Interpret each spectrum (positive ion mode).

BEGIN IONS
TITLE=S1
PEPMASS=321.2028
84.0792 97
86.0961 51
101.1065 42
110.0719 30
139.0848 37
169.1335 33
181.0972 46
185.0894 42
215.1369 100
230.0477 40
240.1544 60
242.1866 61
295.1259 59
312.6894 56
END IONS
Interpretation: Small ions: 169.1335 C9H17N2O+, 101.1065 C5H13N2+, 86.0961 C5H12N+. Commonly read as 86.0961 (leucine or isoleucine immonium), though other structures fit. Observed at 135 s.

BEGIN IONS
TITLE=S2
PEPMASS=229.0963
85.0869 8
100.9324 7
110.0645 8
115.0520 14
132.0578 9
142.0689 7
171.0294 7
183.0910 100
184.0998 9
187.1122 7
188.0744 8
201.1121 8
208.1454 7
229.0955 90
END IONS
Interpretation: Tentatively CC1=NC(C(=O)O)Cc2c1[nH]c1ccccc21 (C13H12N2O2, [M+H]+). This scan alone may not settle the call. Observed at 138 s.
Structure candidates for C13H12N2O2 [M+H]+, most likely first: CC1=NC(C(=O)O)Cc2c1[nH]c1ccccc21, p=0.67 | something else, p=0.33
Peak formulas, by exact mass: 183.0910: C12H11N2+ (CH2O2 lost) | 229.0955: C13H13N2O2+ precursor

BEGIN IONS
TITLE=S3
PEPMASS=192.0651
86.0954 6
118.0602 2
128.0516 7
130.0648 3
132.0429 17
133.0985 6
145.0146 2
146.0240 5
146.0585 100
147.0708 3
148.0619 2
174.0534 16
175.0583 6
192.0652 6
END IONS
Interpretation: Likely (2-oxo-2,3-dihydro-1H-indol-3-yl)acetic acid, O=C(O)CC1C(O)=Nc2ccccc21 (C10H9NO3, [M+H]+). Class: Indoles and derivatives. Observed at 139 s.
Structure candidates for C10H9NO3 [M+H]+, most likely first: (2-oxo-2,3-dihydro-1H-indol-3-yl)acetic acid, O=C(O)CC1C(O)=Nc2ccccc21, p=0.76 | 4-hydroxy-1,2-dihydroquinoline-2-carboxylic acid, O=C(O)C1C=C(O)c2ccccc2N1, p=0.03 | something else, p=0.21
Peak formulas, by exact mass: 132.0429: C8H6NO+ (C2H4O2 lost) | 146.0585: C9H8NO+ (CH2O2 lost) | 174.0534: C10H8NO2+ (H2O lost) | 192.0652: C10H10NO3+ precursor

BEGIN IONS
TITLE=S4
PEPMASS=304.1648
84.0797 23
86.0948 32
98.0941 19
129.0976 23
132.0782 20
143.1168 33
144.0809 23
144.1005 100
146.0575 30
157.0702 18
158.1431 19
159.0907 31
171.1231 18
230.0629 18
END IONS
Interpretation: Tentative composition C16H22N3O3+. Observed at 140 s.

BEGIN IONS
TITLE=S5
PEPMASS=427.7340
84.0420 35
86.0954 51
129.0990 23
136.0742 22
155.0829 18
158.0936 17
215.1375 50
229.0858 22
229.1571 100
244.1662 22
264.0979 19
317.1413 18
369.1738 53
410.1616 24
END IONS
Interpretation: Small ions: 86.0954 C5H12N+. Commonly read as 86.0954 (leucine or isoleucine immonium), though other structures fit. Observed at 141 s.

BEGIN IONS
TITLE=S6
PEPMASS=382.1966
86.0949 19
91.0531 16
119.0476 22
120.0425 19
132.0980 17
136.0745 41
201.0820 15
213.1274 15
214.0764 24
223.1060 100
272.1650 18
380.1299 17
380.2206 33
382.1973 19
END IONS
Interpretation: Tentative composition C18H28N3O6+. Observed at 142 s.
Structure candidates for C18H27N3O6 [M+H]+, most likely first: Tyr-Ser-Leu, CC(C)CC(NC(=O)C(CO)NC(=O)C(N)Cc1ccc(O)cc1)C(=O)O, p=0.22 | Ser-Tyr-Leu, CC(C)CC(NC(=O)C(Cc1ccc(O)cc1)NC(=O)C(N)CO)C(=O)O, p=0.09 | Ser-Tyr-Ile, CCC(C)C(NC(=O)C(Cc1ccc(O)cc1)NC(=O)C(N)CO)C(=O)O, p=0.05 | CC(C)CC(NC(=O)C(Cc1ccc(O)cc1)NC(=O)C(O)CN)C(=O)O, p=0.03 | something else, p=0.61
Peak formulas, by exact mass: 91.0531: C7H7+ | 136.0745: C8H10NO+ | 213.1274: C15H17O+ (C3H11N3O5 lost) | 223.1060: C11H15N2O3+ (C7H13NO3 lost) | 272.1650: C17H22NO2+ (CH6N2O4 lost) | 382.1973: C18H28N3O6+ precursor

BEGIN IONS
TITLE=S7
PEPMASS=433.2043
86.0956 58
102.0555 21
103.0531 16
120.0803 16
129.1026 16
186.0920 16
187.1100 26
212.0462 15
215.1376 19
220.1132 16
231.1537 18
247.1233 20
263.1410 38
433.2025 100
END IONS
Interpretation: Small ions: 129.1026 C6H13N2O+, 120.0803 C8H10N+, 103.0531 C8H7+, 102.0555 C4H8NO2+, 86.0956 C5H12N+. Commonly read as 120.0803 (phenylalanine immonium), 86.0956 (leucine or isoleucine immonium), though other structures fit. Observed at 143 s.

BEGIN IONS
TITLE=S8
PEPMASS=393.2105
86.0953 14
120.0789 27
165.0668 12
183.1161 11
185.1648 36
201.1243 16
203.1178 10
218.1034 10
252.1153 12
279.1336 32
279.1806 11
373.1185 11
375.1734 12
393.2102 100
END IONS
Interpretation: Small ions: 86.0953 C5H12N+. Commonly read as 86.0953 (leucine or isoleucine immonium), though other structures fit. Observed at 144 s.

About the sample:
Organism: Homo sapiens
MS platform: maXis
This injection: clinical group: healthy; extract: methanol-water (1:1); material: feces; method: reverse phase C18, ESI positive, maXis II
Title: twin study
Repository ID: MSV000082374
